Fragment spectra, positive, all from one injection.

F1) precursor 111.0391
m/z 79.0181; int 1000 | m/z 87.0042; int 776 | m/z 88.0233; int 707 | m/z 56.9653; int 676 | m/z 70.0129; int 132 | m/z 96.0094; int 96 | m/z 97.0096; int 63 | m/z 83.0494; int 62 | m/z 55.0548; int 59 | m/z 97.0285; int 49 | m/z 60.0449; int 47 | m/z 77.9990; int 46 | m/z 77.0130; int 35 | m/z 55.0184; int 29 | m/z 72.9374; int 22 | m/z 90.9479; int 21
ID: No annotation. tR 1.6 min.

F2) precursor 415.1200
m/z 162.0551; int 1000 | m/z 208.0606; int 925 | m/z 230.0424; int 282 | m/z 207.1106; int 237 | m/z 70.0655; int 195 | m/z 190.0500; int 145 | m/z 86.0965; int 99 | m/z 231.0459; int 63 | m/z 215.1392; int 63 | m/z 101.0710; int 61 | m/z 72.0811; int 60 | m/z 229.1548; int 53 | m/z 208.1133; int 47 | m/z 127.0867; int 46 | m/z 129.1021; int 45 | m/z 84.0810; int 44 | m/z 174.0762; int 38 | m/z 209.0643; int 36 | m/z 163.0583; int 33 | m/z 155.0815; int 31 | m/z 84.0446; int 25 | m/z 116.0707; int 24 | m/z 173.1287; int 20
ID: Possibly a dimer of the ion at 208.0606. Fragments with one fitting formula: 101.0710 C4H9N2O+, 86.0965 C5H12N+, 72.0811 C4H10N+, 70.0655 C4H8N+. Possible markers: 70.0655 (proline immonium). Candidate ion formulas, none certain: C14H27N2O8S2+, score 0.13. tR 1.7 min.

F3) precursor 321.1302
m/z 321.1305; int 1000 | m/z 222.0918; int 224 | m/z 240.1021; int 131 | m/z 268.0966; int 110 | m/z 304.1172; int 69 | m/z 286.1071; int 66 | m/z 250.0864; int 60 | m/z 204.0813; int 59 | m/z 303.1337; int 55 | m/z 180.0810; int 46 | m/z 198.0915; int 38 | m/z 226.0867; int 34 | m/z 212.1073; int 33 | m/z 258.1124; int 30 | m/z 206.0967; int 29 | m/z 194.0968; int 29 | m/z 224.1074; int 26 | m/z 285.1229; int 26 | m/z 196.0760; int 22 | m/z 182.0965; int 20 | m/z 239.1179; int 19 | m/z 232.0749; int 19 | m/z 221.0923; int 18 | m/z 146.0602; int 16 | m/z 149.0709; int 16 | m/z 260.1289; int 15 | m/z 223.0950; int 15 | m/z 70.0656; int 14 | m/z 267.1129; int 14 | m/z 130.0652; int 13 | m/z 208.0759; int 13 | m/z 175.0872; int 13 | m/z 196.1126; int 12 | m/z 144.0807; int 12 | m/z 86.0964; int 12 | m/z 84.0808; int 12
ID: Ion formula probably C12H26KO7+. Another ion of the same compound would help confirm this. tR 1.5 min.

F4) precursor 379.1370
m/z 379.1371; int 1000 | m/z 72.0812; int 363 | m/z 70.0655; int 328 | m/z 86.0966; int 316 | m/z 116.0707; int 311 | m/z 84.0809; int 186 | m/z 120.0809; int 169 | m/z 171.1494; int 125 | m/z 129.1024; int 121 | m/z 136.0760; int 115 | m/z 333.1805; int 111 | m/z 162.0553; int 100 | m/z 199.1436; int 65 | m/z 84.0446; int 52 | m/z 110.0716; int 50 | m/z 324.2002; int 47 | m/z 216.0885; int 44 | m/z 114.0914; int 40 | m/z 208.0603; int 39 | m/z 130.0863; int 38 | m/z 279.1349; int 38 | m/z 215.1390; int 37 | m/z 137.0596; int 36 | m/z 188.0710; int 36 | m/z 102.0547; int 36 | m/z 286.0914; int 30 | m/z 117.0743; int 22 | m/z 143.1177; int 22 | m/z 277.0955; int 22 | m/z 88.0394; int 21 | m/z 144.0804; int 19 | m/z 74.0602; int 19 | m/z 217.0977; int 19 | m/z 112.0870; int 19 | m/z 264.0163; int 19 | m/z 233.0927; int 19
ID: Fragments with one fitting formula: 144.0804 C10H10N+, 120.0809 C8H10N+, 116.0707 C5H10NO2+, 102.0547 C4H8NO2+, 88.0394 C3H6NO2+, 86.0966 C5H12N+, 84.0809 C5H10N+, 84.0446 C4H6NO+, 74.0602 C3H8NO+, 72.0812 C4H10N+, 70.0655 C4H8N+. Possible markers: 120.0809 (phenylalanine immonium), 86.0966 (leucine or isoleucine immonium), 84.0809 (lysine or pipecolate immonium). tR 1.7 min.

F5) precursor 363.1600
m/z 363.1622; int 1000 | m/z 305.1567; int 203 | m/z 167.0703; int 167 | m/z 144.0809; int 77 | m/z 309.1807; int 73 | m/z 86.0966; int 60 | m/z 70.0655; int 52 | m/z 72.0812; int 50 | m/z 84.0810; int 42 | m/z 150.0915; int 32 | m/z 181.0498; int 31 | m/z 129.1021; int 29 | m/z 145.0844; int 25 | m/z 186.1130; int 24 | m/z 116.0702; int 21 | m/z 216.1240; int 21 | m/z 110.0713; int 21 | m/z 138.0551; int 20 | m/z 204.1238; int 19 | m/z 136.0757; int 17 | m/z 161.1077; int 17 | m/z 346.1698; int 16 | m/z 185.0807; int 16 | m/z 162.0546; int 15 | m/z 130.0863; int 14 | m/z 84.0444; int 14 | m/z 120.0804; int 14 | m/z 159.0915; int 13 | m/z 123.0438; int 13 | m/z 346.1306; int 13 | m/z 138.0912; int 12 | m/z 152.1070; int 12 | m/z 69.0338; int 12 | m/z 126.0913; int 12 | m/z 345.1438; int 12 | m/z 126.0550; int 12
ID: Fragments with one fitting formula: 159.0915 C10H11N2+, 144.0809 C10H10N+, 120.0804 C8H10N+, 116.0702 C5H10NO2+, 86.0966 C5H12N+, 84.0810 C5H10N+, 84.0444 C4H6NO+, 72.0812 C4H10N+, 70.0655 C4H8N+. Possible markers: 86.0966 (leucine or isoleucine immonium), 84.0810 (lysine or pipecolate immonium), 70.0655 (proline immonium). tR 1.6 min.

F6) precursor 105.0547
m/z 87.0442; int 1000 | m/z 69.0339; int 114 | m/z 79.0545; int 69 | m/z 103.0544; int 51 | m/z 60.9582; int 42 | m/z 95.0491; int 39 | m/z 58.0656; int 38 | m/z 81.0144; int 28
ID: Ion C4H9O3+, likely [M+H]+ of C4H8O3; structure open. (p = 0.73). tR 1.7 min.
Ranked candidates for C4H8O3 [M+H]+: 4-Hydroxybutyric acid, O=C(O)CCCO: 12% | something else: 88%
Assigned peaks: 69.0339: C4H5O+ loss of 2 H2O | 87.0442: C4H7O2+ loss of H2O

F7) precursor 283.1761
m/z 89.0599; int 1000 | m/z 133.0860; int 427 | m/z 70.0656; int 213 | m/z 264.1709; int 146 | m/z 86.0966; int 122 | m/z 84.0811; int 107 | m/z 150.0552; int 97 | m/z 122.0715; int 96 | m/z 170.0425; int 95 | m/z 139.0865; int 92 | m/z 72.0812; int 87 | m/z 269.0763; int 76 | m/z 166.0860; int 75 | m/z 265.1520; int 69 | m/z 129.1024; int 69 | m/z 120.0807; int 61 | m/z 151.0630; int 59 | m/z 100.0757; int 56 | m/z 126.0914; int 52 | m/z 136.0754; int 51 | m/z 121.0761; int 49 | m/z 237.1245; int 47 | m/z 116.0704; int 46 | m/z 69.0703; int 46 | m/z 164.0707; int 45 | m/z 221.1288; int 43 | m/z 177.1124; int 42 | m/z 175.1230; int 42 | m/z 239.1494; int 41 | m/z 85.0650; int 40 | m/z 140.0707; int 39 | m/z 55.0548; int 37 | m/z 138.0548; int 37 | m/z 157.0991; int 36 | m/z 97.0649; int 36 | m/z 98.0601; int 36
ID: Fragments with one fitting formula: 120.0807 C8H10N+, 89.0599 C4H9O2+, 86.0966 C5H12N+, 84.0811 C5H10N+, 72.0812 C4H10N+, 70.0656 C4H8N+. Possible markers: 89.0599 (polyethylene glycol unit), 70.0656 (proline immonium). Candidate ion formulas, none certain: C13H23N4O3+, score 0.24. tR 1.7 min.

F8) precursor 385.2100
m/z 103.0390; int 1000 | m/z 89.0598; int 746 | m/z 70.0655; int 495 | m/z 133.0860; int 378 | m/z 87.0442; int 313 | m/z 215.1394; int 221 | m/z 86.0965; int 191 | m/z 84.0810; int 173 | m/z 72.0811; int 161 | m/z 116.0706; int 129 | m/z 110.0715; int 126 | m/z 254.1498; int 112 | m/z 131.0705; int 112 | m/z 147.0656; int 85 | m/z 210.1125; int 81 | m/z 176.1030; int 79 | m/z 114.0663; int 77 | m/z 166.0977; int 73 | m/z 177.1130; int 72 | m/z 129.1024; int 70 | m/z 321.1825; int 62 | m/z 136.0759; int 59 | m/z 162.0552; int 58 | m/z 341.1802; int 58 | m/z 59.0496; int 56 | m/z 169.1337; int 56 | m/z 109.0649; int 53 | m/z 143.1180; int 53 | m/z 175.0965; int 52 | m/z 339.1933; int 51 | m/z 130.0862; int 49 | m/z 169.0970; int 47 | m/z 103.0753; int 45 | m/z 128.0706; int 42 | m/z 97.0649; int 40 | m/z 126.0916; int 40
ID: Fragments with one fitting formula: 116.0706 C5H10NO2+, 103.0390 C4H7O3+, 89.0598 C4H9O2+, 87.0442 C4H7O2+, 86.0965 C5H12N+, 84.0810 C5H10N+, 72.0811 C4H10N+, 70.0655 C4H8N+, 59.0496 C3H7O+. Possible markers: 89.0598 (polyethylene glycol unit), 86.0965 (leucine or isoleucine immonium), 84.0810 (lysine or pipecolate immonium). tR 1.7 min.

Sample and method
Organism or sample type: Homo sapiens
Instrument: Q Exactive
Study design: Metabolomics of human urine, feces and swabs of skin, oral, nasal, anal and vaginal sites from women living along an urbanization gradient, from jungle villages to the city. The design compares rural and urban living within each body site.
Clinical group: healthy
Method: C18 positive ESI, Q Exactive
Extract: ethanol-water (9:1)
Material: feces
Project: Amerindians UrbanizationGradient
MassIVE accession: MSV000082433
